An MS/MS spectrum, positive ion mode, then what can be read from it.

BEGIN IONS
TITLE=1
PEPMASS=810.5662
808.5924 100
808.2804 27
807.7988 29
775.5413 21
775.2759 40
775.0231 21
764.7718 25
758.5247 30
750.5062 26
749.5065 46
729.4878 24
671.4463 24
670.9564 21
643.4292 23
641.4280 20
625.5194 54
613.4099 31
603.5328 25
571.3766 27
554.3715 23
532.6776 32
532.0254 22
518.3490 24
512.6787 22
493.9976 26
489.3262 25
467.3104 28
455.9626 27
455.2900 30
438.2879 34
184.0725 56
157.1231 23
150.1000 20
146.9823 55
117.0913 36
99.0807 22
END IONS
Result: Fragments with one fitting formula: 157.1231 C9H17O2+, 117.0913 C6H13O2+, 99.0807 C6H11O+. Observed at 710 s.

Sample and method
Instrument: maXis
Method: C18 RP-UHPLC, positive mode LC-MS/MS, Bruker maXis Impact
Run type: blank
Title: GFOP - Food - Plate22 grain complex
Accession: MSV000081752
